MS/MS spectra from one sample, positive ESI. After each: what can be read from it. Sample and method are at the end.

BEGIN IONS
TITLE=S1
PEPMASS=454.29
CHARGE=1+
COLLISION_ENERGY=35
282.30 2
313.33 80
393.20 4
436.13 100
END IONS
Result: Best ion formula, uncertain: C21H45NO7P+. A better scan would help confirm this. RT 39.9 min.

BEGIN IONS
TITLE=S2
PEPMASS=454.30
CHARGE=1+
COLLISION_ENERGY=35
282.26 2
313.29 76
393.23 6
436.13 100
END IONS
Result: Best ion formula, uncertain: C21H45NO7P+. A better scan would help confirm this. RT 40.0 min.

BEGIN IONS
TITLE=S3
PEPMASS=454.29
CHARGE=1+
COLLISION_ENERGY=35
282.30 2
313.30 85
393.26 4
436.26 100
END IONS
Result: Tentatively the lipid LPE 16:0 (C21H44NO7P, [M+H]+). A better scan would help confirm this. Confidence 0.67. RT 40.0 min.

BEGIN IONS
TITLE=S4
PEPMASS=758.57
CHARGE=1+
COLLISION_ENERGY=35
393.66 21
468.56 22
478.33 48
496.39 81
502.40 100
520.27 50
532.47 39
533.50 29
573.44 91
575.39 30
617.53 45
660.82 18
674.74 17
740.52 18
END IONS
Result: Best ion formula, uncertain: C42H81NO8P+. A better scan would help confirm this. RT 39.1 min.

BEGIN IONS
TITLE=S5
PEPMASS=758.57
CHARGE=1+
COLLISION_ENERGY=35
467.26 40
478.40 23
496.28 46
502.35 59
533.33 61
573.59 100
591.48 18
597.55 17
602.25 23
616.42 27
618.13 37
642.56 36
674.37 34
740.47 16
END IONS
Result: Best ion formula, uncertain: C42H81NO8P+. A better scan would help confirm this. RT 39.2 min.

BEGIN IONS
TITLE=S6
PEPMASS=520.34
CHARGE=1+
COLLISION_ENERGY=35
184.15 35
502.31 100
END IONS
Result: Best ion formula, uncertain: C26H51NO7P+. A better scan would help confirm this. Confidence 0.69. RT 39.6 min.

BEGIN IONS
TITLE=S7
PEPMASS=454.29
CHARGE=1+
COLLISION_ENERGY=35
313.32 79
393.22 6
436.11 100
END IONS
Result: Best ion formula, uncertain: C21H45NO7P+. A better scan would help confirm this. RT 39.8 min.

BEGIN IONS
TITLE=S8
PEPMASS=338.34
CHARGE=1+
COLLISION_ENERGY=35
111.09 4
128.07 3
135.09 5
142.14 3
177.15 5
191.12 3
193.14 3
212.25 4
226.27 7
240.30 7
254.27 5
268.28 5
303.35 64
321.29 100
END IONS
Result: Ion formula C22H44NO+; adduct and structure open. A better scan would help confirm this. RT 40.1 min.

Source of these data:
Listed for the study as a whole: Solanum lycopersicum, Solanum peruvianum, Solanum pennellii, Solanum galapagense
MS platform: LTQ-FT (Thermo Fisher Scientific)
Sample metadata: organism: Solanum habrochaites; cultivar: LA1777; tissue: fruit
Data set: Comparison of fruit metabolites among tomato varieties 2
